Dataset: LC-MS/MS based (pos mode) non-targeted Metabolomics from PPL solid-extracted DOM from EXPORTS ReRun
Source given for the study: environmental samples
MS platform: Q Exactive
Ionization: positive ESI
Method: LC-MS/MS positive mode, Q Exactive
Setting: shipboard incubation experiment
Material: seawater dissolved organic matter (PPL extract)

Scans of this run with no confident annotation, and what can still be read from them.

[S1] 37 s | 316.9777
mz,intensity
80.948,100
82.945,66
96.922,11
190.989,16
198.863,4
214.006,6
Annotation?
Likely inorganic or metal-containing ion.

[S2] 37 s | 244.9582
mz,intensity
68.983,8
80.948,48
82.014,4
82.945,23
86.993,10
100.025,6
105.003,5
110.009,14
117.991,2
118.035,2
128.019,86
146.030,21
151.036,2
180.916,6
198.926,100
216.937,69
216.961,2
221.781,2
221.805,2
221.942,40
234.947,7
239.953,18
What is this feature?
Likely inorganic or metal-containing ion.

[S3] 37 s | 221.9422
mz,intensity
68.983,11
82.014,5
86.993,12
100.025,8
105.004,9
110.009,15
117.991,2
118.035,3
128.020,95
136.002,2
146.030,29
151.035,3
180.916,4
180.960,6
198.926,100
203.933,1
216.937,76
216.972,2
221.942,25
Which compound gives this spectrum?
Likely metal adduct ion.

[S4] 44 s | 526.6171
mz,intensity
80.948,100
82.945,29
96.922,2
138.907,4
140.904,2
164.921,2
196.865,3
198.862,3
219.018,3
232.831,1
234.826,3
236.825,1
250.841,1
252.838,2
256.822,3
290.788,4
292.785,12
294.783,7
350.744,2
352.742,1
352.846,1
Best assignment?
Likely inorganic or metal-containing ion.

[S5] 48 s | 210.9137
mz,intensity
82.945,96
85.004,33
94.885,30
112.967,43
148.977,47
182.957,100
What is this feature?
Likely inorganic or metal-containing ion.

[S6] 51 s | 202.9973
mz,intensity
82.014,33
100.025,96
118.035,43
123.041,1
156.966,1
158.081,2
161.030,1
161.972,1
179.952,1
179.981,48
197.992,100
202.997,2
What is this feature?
Probably not a sample metabolite as such: magnesium adduct ion, MgC4H7N2O4S+.

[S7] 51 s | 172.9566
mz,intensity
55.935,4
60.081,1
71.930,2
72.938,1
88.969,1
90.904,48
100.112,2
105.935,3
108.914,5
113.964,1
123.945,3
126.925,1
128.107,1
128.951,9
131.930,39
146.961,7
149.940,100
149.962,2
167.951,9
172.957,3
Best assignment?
Likely inorganic or metal-containing ion.

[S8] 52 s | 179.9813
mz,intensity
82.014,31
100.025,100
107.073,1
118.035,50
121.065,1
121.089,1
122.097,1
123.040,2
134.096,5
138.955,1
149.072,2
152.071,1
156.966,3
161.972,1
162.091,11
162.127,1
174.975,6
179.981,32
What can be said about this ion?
Mass differences fit SO3 to 100.025.
